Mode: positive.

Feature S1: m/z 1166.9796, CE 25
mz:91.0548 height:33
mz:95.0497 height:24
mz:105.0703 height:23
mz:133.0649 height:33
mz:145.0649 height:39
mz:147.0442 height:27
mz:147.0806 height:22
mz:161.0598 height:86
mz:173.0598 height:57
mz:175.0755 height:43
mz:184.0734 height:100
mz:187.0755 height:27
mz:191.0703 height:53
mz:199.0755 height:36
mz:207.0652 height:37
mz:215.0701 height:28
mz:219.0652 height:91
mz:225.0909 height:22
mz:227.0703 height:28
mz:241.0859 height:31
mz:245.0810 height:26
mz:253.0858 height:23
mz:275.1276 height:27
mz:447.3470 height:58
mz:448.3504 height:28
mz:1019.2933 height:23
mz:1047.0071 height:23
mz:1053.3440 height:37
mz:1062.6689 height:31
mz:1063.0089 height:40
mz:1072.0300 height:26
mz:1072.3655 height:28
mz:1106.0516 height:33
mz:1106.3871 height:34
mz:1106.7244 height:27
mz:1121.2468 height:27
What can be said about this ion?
By mass alone: 105.0703 C8H9+, 95.0497 C6H7O+, 91.0548 C7H7+.

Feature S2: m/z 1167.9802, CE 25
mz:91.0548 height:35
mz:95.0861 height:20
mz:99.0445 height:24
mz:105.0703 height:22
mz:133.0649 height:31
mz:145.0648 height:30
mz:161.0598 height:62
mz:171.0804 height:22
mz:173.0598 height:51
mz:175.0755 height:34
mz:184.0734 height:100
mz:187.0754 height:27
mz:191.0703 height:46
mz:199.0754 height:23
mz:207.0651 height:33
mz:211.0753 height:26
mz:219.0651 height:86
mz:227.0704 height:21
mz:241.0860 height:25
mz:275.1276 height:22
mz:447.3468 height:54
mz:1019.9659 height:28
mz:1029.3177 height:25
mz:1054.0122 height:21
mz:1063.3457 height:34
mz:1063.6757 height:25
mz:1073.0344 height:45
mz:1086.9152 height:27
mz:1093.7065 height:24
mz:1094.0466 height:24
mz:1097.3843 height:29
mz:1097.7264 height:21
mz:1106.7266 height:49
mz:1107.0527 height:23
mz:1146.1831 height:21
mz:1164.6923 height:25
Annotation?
By mass alone: 105.0703 C8H9+, 99.0445 C5H7O2+, 95.0861 C7H11+, 91.0548 C7H7+.

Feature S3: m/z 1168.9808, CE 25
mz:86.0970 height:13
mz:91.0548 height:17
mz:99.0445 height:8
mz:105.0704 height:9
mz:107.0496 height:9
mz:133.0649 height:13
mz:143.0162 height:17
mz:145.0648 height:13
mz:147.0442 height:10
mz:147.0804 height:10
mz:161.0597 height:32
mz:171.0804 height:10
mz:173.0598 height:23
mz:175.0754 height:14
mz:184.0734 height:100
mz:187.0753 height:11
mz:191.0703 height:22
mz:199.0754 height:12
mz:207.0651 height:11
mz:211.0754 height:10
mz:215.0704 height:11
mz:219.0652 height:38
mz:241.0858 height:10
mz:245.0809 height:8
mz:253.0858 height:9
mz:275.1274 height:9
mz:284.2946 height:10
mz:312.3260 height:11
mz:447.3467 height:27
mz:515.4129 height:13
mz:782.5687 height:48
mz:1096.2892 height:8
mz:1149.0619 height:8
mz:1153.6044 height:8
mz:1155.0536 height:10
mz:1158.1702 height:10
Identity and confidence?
By mass alone: 107.0496 C7H7O+, 105.0704 C8H9+, 99.0445 C5H7O2+, 91.0548 C7H7+, 86.0970 C5H12N+.

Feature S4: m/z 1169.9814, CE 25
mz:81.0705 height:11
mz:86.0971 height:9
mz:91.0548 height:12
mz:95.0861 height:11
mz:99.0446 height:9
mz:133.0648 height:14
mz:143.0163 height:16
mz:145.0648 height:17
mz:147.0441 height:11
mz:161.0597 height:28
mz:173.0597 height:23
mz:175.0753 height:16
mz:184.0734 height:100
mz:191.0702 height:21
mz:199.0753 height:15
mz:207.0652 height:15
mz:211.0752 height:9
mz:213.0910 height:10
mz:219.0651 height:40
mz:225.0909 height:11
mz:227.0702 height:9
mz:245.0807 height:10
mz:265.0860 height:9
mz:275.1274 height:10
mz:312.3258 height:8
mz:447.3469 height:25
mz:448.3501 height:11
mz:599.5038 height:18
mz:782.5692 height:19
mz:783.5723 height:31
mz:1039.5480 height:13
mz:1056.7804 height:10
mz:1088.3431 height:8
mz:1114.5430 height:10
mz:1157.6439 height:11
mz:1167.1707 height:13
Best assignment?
By mass alone: 99.0446 C5H7O2+, 95.0861 C7H11+, 91.0548 C7H7+, 86.0971 C5H12N+, 81.0705 C6H9+.

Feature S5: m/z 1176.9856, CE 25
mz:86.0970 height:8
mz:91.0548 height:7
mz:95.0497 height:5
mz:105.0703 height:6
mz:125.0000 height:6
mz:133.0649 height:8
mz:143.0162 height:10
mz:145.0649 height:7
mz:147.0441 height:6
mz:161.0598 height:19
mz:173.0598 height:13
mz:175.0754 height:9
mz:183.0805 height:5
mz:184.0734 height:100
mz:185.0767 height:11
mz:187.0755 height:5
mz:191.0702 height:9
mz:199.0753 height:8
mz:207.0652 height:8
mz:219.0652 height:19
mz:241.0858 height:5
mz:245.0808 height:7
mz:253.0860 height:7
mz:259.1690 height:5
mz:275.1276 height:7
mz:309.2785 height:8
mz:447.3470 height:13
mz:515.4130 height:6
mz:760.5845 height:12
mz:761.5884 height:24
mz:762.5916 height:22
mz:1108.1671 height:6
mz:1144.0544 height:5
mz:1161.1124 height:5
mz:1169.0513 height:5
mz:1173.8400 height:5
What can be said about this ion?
By mass alone: 105.0703 C8H9+, 91.0548 C7H7+, 86.0970 C5H12N+.

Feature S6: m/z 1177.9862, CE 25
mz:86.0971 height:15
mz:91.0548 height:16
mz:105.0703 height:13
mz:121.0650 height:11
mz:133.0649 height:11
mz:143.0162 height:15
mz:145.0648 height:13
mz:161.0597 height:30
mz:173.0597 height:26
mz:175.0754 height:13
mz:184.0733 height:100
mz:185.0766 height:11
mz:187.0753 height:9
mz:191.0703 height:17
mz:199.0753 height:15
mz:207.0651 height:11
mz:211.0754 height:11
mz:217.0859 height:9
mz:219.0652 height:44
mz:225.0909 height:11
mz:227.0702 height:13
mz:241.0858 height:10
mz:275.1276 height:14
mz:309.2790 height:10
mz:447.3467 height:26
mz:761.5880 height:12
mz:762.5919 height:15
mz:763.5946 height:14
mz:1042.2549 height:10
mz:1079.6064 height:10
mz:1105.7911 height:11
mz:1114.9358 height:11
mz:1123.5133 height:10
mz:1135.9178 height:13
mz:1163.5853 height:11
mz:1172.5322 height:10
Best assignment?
By mass alone: 105.0703 C8H9+, 91.0548 C7H7+, 86.0971 C5H12N+.

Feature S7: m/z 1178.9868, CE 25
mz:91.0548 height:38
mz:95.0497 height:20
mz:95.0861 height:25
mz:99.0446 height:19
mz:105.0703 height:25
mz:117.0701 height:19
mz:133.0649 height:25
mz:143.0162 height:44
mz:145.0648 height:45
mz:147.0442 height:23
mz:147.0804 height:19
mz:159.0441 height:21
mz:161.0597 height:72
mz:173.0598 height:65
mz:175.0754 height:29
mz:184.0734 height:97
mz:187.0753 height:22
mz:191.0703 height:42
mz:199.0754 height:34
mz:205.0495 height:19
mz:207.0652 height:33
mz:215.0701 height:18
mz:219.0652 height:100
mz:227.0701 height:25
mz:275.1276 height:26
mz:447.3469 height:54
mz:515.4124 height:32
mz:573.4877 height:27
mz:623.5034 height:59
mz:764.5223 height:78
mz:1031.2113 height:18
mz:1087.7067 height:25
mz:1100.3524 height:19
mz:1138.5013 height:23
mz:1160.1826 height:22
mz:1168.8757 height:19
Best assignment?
By mass alone: 105.0703 C8H9+, 99.0446 C5H7O2+, 95.0861 C7H11+, 95.0497 C6H7O+, 91.0548 C7H7+.

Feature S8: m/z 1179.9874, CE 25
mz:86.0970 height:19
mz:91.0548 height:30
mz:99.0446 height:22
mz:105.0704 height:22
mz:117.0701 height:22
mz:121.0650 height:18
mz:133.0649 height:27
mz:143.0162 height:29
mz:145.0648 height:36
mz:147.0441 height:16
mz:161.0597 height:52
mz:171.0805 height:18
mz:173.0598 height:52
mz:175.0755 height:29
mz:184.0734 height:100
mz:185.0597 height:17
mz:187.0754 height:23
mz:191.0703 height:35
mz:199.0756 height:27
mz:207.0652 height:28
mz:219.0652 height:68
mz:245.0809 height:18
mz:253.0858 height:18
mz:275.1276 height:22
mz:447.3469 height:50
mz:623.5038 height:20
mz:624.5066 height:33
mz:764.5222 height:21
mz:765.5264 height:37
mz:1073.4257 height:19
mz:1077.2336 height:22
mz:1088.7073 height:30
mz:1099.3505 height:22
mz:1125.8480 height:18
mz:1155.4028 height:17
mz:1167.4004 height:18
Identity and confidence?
By mass alone: 105.0704 C8H9+, 99.0446 C5H7O2+, 91.0548 C7H7+, 86.0970 C5H12N+.

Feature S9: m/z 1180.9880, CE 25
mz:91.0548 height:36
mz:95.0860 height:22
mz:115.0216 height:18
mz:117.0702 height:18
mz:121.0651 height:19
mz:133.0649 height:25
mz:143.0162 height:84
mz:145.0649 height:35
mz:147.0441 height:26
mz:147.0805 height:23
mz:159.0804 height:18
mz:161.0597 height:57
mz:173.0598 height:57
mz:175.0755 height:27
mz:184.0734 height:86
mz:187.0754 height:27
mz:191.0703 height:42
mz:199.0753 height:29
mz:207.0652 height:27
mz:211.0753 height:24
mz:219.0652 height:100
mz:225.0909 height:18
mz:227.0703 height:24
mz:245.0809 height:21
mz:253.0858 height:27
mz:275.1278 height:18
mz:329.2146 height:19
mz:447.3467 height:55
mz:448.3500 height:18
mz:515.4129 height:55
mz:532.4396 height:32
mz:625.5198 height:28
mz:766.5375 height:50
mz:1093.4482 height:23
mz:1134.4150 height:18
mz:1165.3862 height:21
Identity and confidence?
By mass alone: 95.0860 C7H11+, 91.0548 C7H7+.

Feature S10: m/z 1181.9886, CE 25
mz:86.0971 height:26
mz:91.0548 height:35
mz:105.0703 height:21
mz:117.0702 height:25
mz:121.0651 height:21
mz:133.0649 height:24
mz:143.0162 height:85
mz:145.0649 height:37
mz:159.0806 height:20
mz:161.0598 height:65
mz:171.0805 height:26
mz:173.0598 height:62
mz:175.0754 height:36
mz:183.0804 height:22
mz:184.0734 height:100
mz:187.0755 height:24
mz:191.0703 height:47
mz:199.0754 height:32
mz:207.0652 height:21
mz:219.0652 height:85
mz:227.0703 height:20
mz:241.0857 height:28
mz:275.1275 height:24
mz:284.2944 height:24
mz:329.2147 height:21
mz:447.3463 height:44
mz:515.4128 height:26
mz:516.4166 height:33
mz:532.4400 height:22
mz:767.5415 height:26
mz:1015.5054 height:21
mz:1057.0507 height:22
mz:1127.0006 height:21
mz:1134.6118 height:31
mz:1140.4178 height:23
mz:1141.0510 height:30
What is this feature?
By mass alone: 117.0702 C9H9+, 105.0703 C8H9+, 91.0548 C7H7+, 86.0971 C5H12N+.

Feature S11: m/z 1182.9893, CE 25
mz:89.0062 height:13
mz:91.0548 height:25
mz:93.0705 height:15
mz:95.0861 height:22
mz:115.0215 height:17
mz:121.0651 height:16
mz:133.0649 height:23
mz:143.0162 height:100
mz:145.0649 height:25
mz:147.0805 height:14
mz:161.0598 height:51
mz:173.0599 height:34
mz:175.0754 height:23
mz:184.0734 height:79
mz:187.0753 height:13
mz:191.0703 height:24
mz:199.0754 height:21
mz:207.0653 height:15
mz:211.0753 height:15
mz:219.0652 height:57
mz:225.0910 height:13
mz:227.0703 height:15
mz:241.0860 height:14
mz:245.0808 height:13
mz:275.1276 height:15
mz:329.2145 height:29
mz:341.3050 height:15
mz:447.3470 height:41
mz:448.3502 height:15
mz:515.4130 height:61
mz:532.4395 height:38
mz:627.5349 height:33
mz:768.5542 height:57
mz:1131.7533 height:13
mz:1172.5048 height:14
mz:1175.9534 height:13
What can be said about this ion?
By mass alone: 95.0861 C7H11+, 93.0705 C7H9+, 91.0548 C7H7+.

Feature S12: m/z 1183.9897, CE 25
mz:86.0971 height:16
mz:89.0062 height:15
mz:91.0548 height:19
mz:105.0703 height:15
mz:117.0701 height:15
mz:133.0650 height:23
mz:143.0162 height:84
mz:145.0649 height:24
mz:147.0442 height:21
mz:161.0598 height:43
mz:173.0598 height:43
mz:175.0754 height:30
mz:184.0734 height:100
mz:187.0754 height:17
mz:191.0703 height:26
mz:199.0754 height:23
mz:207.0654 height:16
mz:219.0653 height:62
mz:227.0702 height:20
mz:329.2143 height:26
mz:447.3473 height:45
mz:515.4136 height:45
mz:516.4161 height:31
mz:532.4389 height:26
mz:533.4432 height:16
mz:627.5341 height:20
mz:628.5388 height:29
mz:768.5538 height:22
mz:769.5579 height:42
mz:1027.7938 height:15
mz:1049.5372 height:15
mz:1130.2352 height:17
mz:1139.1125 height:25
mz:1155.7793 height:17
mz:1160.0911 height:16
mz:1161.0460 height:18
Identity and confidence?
By mass alone: 105.0703 C8H9+, 91.0548 C7H7+, 86.0971 C5H12N+.

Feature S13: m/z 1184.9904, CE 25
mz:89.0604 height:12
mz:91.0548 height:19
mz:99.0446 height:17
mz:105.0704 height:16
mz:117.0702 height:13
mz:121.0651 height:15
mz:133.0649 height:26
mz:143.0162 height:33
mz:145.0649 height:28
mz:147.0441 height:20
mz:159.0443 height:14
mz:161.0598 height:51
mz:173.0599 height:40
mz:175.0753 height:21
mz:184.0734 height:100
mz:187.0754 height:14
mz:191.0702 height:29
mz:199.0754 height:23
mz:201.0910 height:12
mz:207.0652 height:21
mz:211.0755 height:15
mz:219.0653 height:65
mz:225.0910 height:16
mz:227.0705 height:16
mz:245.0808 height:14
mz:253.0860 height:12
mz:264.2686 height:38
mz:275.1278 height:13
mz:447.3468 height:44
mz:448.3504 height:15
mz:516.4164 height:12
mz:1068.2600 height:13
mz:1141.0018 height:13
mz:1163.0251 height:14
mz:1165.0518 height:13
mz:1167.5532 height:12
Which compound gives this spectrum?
By mass alone: 105.0704 C8H9+, 99.0446 C5H7O2+, 91.0548 C7H7+, 89.0604 C4H9O2+.

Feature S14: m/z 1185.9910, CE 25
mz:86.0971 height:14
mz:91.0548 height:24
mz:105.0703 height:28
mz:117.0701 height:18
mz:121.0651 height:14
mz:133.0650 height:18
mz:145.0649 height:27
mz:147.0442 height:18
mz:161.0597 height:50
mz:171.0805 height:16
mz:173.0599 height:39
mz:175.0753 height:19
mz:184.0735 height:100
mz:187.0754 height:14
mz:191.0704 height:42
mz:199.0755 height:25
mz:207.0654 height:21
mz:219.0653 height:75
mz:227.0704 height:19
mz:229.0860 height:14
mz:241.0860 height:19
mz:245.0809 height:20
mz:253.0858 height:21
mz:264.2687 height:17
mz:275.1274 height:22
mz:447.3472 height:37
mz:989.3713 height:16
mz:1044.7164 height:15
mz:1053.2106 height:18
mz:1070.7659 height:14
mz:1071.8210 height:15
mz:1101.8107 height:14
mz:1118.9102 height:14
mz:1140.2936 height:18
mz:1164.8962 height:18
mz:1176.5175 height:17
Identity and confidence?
By mass alone: 105.0703 C8H9+, 91.0548 C7H7+, 86.0971 C5H12N+.

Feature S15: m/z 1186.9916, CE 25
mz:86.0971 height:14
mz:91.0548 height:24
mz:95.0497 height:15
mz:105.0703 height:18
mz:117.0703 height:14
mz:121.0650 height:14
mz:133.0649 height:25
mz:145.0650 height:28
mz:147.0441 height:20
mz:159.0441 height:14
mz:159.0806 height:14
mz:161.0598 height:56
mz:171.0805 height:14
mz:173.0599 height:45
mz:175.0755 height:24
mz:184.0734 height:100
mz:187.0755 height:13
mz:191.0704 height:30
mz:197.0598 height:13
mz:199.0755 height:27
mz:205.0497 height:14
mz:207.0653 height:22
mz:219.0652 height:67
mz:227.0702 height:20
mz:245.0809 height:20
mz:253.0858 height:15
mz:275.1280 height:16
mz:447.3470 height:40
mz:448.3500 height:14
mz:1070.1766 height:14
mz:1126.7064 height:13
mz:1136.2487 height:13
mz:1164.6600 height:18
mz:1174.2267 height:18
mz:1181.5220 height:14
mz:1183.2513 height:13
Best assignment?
By mass alone: 117.0703 C9H9+, 105.0703 C8H9+, 95.0497 C6H7O+, 91.0548 C7H7+, 86.0971 C5H12N+.

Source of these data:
Organism or sample type: Mus musculus
Acquired on: Thermo Q Exactive Plus Orbitrap
Time: 12 weeks
Material: liver
Treatment: 500 nm polystyrene microplastic
Dose: 100 mg/kg body weight weekly
Sample metadata: condition: 500 nm; chromatography: None (Direct infusion)
Title: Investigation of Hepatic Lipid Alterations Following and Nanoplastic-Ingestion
